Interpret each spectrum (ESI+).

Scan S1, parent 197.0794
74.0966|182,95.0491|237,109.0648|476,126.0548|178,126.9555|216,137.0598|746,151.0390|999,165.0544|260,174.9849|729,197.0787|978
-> Losses from the precursor: CH4O to 165.0544. No formula scored well. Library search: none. RT 0.5 min.

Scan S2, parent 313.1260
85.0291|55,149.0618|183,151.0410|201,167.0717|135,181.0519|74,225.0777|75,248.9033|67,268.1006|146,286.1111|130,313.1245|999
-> Low-mass fragments fit 85.0291 C4H5O2+. No formula scored well. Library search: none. RT 0.6 min.

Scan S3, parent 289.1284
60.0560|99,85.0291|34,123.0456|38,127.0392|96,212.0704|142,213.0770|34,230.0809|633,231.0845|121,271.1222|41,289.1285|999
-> Best ion formula, uncertain: C14H17N4O3+. This scan alone may not settle the call. RT 0.5 min.

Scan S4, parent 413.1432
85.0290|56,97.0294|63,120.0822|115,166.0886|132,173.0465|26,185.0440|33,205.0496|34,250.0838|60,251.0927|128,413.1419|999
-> Losses from the precursor: C6H10O5 to 251.0927. Low-mass fragments fit 97.0294 C5H5O2+, 85.0290 C4H5O2+. No formula scored well. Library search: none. RT 0.4 min.

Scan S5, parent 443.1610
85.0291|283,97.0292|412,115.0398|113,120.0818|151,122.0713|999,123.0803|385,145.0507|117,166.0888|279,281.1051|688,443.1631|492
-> Low-mass fragments fit 120.0818 C8H10N+, 97.0292 C5H5O2+, 85.0291 C4H5O2+. No formula scored well. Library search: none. RT 0.5 min.

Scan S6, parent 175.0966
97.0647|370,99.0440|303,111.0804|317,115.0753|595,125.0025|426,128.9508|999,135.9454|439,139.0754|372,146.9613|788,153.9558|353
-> Losses from the precursor: 2 H2O to 139.0754, C2H4O2 to 115.0753, CH2O2 + H2O to 111.0804. Ion C8H15O4+, likely [M+H]+ of C8H14O4; structure open. Much of the strong signal is not assigned to this ion. RT 0.5 min.

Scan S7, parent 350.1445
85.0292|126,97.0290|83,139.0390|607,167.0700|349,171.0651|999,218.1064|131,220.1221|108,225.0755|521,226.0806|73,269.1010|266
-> [M+NH4]+ of C14H20O9; a weak lead is Koaburaside, COc1cc(OC2OC(CO)C(O)C(O)C2O)cc(OC)c1O or something close to it. Likely class: Organooxygen compounds. RT 0.5 min.
Possible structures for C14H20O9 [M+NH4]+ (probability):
Koaburaside, COc1cc(OC2OC(CO)C(O)C(O)C2O)cc(OC)c1O: 0.21
not listed: 0.79

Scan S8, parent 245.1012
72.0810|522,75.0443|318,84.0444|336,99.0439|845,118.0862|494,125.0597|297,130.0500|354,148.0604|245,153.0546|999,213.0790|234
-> Losses from the precursor: C6H10O4 to 99.0439. Ion C11H17O6+, likely [M+H]+ of C11H16O6; structure open. This scan alone may not settle the call. RT 0.4 min.

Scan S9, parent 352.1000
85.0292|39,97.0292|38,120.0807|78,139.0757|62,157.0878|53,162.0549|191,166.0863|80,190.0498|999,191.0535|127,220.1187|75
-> Ion C16H18NO8+, likely [M+H]+ of C16H17NO8; structure open. This scan alone may not settle the call. RT 0.4 min.

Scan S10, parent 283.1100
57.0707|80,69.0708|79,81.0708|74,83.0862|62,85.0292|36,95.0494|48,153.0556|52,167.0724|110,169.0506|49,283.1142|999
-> Low-mass fragments fit 81.0708 C6H9+, 69.0708 C5H9+, 57.0707 C4H9+. No formula scored well. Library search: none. RT 0.6 min.

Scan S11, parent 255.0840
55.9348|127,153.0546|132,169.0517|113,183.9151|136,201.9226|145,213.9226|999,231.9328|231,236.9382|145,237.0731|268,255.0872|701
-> Losses from the precursor: H2O to 237.0731. No formula scored well. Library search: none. RT 0.5 min.

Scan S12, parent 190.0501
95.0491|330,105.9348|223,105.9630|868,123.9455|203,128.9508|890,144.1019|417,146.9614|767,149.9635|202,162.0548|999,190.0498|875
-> Reads as iron adduct ion (FeC4H14N4O+). RT 0.4 min.

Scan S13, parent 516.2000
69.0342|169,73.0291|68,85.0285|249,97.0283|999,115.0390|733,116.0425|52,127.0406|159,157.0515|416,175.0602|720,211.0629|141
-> Low-mass fragments fit 115.0390 C5H7O3+, 85.0285 C4H5O2+, 69.0342 C4H5O+. Tentative formulas, best first: C30H30NO7+ (score 0.14, explains 84%). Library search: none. RT 0.4 min.

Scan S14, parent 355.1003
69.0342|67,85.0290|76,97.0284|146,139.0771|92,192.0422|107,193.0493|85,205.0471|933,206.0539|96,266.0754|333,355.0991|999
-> Ion C14H20NaO9+, likely [M+Na]+ of C14H20O9; structure open. Another ion of the same compound would help confirm this. RT 0.5 min.

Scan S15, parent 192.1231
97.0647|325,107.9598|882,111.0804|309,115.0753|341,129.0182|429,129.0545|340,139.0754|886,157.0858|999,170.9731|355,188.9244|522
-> Losses from the precursor: H2O + NH3 to 157.0858. Composition C8H18NO4+; not identified further. This scan alone may not settle the call. RT 0.5 min.

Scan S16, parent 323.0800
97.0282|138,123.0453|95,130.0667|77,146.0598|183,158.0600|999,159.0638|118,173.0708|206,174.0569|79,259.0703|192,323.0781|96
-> Low-mass fragments fit 123.0453 C7H7O2+. Tentative formulas, best first: C13H15N4O4S+ (score 0.45, explains 91%). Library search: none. RT 0.5 min.

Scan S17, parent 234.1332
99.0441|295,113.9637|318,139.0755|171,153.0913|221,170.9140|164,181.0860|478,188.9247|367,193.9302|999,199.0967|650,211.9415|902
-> Losses from the precursor: H2O + NH3 to 199.0967. Fragment formulas: 199.0967 C10H15O4+, 181.0860 C10H13O3+, 153.0913 C9H13O2+, 139.0755 C8H11O2+, 99.0441 C5H7O2+. Ion C10H20NO5+, likely [M+NH4]+ of C10H16O5; structure open. Much of the strong signal is not assigned to this ion. RT 0.6 min.

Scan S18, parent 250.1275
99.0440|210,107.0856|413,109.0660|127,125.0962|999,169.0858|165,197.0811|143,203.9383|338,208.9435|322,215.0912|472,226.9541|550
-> Losses from the precursor: H2O + NH3 to 215.0912. Best ion formula, uncertain: C10H20NO6+. Another ion of the same compound would help confirm this. RT 0.5 min.

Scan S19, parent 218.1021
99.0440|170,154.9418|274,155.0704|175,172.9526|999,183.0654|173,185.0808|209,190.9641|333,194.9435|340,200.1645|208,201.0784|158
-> Losses from the precursor: H2O + NH3 to 183.0654. Best ion formula, uncertain: C9H16NO5+. This scan alone may not settle the call. Much of the strong signal is not assigned to this ion. RT 0.5 min.

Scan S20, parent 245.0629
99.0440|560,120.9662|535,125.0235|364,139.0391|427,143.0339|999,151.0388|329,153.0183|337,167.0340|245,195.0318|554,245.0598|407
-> No formula scored well. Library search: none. RT 0.5 min.

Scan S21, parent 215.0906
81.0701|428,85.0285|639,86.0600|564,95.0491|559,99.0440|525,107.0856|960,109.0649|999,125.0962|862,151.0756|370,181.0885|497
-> Losses from the precursor: CH2O2 + H2O to 151.0756. Fragment formulas: 109.0649 C7H9O+, 107.0856 C8H11+. Best ion formula, uncertain: C10H15O5+. RT 0.6 min.

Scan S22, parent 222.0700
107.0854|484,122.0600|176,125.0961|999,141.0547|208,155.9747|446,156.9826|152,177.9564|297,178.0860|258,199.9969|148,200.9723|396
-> Low-mass fragments fit 107.0854 C8H11+. No formula scored well. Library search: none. RT 0.5 min.

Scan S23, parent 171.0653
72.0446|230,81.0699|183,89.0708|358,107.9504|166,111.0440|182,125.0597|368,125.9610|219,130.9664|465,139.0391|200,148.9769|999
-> Losses from the precursor: CH4O to 139.0391, CH2O2 to 125.0597, C2H4O2 to 111.0440. Ion C8H11O4+, likely [M+H]+ of C8H10O4; structure open. Much of the strong signal is not assigned to this ion. RT 0.5 min.

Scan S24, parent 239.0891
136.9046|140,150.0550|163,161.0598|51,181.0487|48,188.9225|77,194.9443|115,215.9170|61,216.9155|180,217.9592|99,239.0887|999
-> Best ion formula, uncertain: C10H16NaO5+. This scan alone may not settle the call. RT 0.6 min.

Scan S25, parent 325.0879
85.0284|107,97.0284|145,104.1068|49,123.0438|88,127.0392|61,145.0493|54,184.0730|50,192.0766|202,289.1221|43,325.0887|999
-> Main product ions: 97.0284 C5H5O2+, 85.0284 C4H5O2+. Best ion formula, uncertain: C13H18NaO8+. RT 0.4 min.

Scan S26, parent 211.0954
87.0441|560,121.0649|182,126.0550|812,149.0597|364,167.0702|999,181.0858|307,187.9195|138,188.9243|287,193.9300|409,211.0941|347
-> Losses from the precursor: CH2O to 181.0858. Best ion formula, uncertain: C11H15O4+. RT 0.5 min.

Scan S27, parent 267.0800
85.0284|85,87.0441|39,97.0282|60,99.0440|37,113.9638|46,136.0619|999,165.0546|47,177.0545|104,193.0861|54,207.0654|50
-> Low-mass fragments fit 85.0284 C4H5O2+. Tentative formulas, best first: C12H15N2O3S+ (score 0.78, explains 85%). If right, neutral C12H14N2O3S, [M+H]+. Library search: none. RT 0.4 min.

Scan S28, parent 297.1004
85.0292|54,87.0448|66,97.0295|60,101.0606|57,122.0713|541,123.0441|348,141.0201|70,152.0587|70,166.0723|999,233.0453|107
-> Low-mass fragments fit 101.0606 C5H9O2+, 97.0295 C5H5O2+, 87.0448 C4H7O2+. No formula scored well. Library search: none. RT 0.4 min.

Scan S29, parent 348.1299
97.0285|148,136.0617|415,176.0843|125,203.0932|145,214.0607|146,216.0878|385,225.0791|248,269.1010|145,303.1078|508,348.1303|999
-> Losses from the precursor: CH3NO to 303.1078, C5H8O4 to 216.0878. Main product ions: 303.1078 C14H15N4O4+, 97.0285 C5H5O2+. [M+H]+ of C15H17N5O5; probably Kinetin Riboside, OCC1OC(n2cnc3c(NCc4ccco4)ncnc32)C(O)C1O or a near isomer. RT 0.4 min.
Possible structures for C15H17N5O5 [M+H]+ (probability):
Kinetin Riboside, OCC1OC(n2cnc3c(NCc4ccco4)ncnc32)C(O)C1O: 0.36
not listed: 0.64

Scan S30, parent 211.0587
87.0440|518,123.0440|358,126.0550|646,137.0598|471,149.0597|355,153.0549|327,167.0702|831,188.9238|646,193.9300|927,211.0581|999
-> Losses from the precursor: CO2 to 167.0702. Composition C8H12NaO5+; not identified further. Another ion of the same compound would help confirm this. RT 0.5 min.

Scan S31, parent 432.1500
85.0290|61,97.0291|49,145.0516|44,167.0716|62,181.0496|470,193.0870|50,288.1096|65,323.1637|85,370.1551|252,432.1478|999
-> Low-mass fragments fit 97.0291 C5H5O2+, 85.0290 C4H5O2+. No formula scored well. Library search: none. RT 0.5 min.

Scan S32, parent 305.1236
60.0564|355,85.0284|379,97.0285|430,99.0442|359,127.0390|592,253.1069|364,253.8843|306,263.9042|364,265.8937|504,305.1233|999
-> Main product ions: 127.0390 C6H7O3+, 97.0285 C5H5O2+. Best ion formula, uncertain: C13H21O8+. RT 0.6 min.

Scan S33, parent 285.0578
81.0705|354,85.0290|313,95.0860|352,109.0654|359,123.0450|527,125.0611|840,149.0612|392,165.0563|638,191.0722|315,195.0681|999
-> Low-mass fragments fit 123.0450 C7H7O2+, 85.0290 C4H5O2+, 81.0705 C6H9+. No formula scored well. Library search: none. RT 0.5 min.

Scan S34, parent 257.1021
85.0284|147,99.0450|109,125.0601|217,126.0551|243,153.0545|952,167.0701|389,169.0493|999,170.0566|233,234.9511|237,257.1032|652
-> Losses from the precursor: C5H8O4 to 125.0601. Ion C12H17O6+, likely [M+H]+ of C12H16O6; structure open. RT 0.4 min.

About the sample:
Organism: Homo sapiens
Instrument: Q Exactive
Preparation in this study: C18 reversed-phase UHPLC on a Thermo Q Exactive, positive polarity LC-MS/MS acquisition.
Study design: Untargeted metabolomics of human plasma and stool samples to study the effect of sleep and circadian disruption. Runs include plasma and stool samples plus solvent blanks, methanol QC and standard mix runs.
Material: feces
Method: C18 RP-UHPLC, positive mode, Q Exactive
Title: ONR HumanStudy
